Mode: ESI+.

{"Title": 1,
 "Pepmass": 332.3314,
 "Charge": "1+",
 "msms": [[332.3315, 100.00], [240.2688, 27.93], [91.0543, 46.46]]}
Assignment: Benzyl-dimethyl-tetradecylammonium, CCCCCCCCCCCCCC[N+](C)(C)Cc1ccccc1 or a close isomer (C23H42N, [M]+). Likely class: Benzene and substituted derivatives. Observed at 9.8 min.
Assigned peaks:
- 91.0543 C7H7+
- 240.2688 C16H34N+ loss of C7H8
- 332.3315 C23H42N+ precursor
Candidates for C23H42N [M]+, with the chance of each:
- Benzyl-dimethyl-tetradecylammonium, CCCCCCCCCCCCCC[N+](C)(C)Cc1ccccc1: 97%
- something else: 3%

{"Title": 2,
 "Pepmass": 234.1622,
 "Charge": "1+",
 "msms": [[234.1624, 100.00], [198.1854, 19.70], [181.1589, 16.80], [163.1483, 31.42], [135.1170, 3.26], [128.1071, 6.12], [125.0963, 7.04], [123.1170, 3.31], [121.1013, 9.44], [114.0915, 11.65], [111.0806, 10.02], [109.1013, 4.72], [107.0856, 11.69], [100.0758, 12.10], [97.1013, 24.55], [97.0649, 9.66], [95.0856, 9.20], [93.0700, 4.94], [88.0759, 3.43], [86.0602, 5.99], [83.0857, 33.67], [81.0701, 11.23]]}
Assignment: [M+H]+ of C12H24ClNO; a weak lead is 12-chlorododecanamide, NC(=O)CCCCCCCCCCCCl or something close to it. Observed at 9.8 min.
Assigned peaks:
- 81.0701 C6H9+ loss of C6H16ClNO
- 83.0857 C6H11+ loss of C6H14ClNO
- 86.0602 C4H8NO+ loss of C8H17Cl
- 88.0759 C4H10NO+ loss of C8H15Cl
- 93.0700 C7H9+ loss of C5H16ClNO
- 95.0856 C7H11+ loss of C5H14ClNO
- 97.0649 C6H9O+ loss of C6H16ClN
- 97.1013 C7H13+ loss of C5H12ClNO
- 100.0758 C5H10NO+ loss of C7H15Cl
- 107.0856 C8H11+ loss of C4H14ClNO
- 109.1013 C8H13+ loss of C4H12ClNO
- 111.0806 C7H11O+ loss of C5H14ClN
- 114.0915 C6H12NO+ loss of C6H13Cl
- 121.1013 C9H13+ loss of C3H12ClNO
- 123.1170 C9H15+ loss of C3H10ClNO
- 125.0963 C8H13O+ loss of C4H12ClN
- 128.1071 C7H14NO+ loss of C5H11Cl
- 198.1854 C12H24NO+ loss of HCl
- 234.1624 C12H25ClNO+ precursor
Candidates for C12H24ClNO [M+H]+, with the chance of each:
- 12-chlorododecanamide, NC(=O)CCCCCCCCCCCCl: 68%
- something else: 32%

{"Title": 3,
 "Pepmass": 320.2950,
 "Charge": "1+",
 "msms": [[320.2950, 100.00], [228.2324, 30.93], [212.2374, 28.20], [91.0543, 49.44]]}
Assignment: Likely formula C21H38NO ([M]+, ion C21H38NO+). Likely class: Benzene and substituted derivatives. Observed at 9.9 min.
Assigned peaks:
- 91.0543 C7H7+
- 212.2374 C14H30N+ loss of C7H8O
- 228.2324 C14H30NO+ loss of C7H8
- 320.2950 C21H38NO+ precursor
Candidates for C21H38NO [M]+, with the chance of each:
- benzyl-(12-hydroxydodecyl)-dimethylazanium, C[N+](C)(CCCCCCCCCCCCO)Cc1ccccc1: 30%
- benzyl-(2-hydroxydodecyl)-dimethylazanium, CCCCCCCCCCC(O)C[N+](C)(C)Cc1ccccc1: 12%
- benzyl-(11-hydroxydodecyl)-dimethylazanium, CC(O)CCCCCCCCCC[N+](C)(C)Cc1ccccc1: 10%
- something else: 48%

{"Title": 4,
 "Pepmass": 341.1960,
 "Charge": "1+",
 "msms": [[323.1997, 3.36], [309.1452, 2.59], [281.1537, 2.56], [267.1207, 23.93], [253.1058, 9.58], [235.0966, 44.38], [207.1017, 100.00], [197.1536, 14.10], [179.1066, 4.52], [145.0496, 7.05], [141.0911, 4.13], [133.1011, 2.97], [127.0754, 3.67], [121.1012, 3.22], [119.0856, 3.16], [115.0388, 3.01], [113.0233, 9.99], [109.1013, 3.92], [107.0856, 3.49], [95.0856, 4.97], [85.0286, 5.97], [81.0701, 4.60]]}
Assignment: Likely formula C18H28O6 ([M+H]+, ion C18H29O6+). Observed at 9.9 min.
Assigned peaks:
- 81.0701 C6H9+
- 85.0286 C4H5O2+
- 95.0856 C7H11+
- 113.0233 C5H5O3+
- 141.0911 C8H13O2+
- 145.0496 C6H9O4+ loss of C12H20O2
- 179.1066 C11H15O2+ loss of C7H14O4
- 197.1536 C12H21O2+ loss of C6H8O4
- 207.1017 C12H15O3+ loss of C6H14O3

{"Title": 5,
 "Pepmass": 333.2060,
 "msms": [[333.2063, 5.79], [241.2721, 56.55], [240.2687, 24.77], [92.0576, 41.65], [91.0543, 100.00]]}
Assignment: Ion formula C20H29O4+; adduct and structure open. A better scan would help confirm this. Observed at 10.0 min.

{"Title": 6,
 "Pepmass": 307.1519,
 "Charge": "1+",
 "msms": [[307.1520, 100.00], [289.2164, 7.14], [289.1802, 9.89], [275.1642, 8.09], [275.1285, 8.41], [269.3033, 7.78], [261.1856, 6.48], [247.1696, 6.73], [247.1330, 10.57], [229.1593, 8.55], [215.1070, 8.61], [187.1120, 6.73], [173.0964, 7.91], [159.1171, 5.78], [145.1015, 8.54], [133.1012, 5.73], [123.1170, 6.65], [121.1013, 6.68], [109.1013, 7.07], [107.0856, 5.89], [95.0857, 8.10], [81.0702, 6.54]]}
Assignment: Best ion formula, uncertain: C15H24NaO5+. Observed at 10.0 min.
Assigned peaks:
- 81.0702 C6H9+
- 95.0857 C7H11+
- 107.0856 C8H11+
- 109.1013 C8H13+ loss of C7H11NaO5
- 121.1013 C9H13+ loss of C6H11NaO5
- 123.1170 C9H15+ loss of C6H9NaO5
- 133.1012 C10H13+ loss of C5H11NaO5
- 145.1015 C11H13+ loss of C4H11NaO5
- 159.1171 C12H15+ loss of C3H9NaO5
- 173.0964 C12H13O+ loss of C3H11NaO4
- 187.1120 C13H15O+ loss of C2H9NaO4
- 215.1070 C14H15O2+ loss of CH9NaO3
- 247.1330 C15H19O3+ loss of H5NaO2
- 307.1520 C15H24NaO5+ precursor

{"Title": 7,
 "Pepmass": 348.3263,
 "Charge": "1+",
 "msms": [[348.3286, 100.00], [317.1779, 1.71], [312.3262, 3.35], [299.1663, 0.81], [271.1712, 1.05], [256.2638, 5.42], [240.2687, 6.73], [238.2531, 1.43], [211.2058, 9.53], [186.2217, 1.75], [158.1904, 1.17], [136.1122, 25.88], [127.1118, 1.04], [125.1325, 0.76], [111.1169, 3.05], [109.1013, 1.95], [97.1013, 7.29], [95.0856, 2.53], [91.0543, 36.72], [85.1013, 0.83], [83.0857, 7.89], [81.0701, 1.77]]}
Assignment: Candidate ion formulas, none certain: C23H42NO+ (score 0.86, explains 92%). If right, neutral C23H41NO, [M+H]+. Under C23H42NO+: fragments: 256.2638 C16H34NO+, 240.2687 C16H34N+, 211.2058 C14H27O+, 186.2217 C12H28N+, 136.1122 C9H14N+, 111.1169 C8H15+, 109.1013 C8H13+, 97.1013 C7H13+, 95.0856 C7H11+, 91.0543 C7H7+, 83.0857 C6H11+, 81.0701 C6H9+. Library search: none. Observed at 10.0 min.

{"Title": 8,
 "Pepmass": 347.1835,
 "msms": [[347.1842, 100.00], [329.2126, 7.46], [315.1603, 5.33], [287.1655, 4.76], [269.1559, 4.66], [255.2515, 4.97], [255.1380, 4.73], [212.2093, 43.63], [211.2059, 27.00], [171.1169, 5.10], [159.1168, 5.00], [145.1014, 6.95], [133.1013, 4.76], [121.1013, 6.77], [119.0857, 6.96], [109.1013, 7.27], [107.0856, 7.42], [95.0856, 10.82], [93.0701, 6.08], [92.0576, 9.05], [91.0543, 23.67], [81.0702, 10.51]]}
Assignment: Best ion formula, uncertain: C18H28NaO5+. Observed at 10.0 min.
Assigned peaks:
- 81.0702 C6H9+
- 91.0543 C7H7+
- 93.0701 C7H9+
- 95.0856 C7H11+
- 107.0856 C8H11+
- 109.1013 C8H13+
- 119.0857 C9H11+
- 121.1013 C9H13+
- 133.1013 C10H13+
- 145.1014 C11H13+
- 159.1168 C12H15+ loss of C6H13NaO5
- 171.1169 C13H15+ loss of C5H13NaO5
- 211.2059 C14H27O+ loss of C4HNaO4
- 255.1380 C17H19O2+ loss of CH9NaO3
- 347.1842 C18H28NaO5+ precursor

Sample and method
Source given for the study: environmental samples
Mass spectrometer: Q Exactive
Material: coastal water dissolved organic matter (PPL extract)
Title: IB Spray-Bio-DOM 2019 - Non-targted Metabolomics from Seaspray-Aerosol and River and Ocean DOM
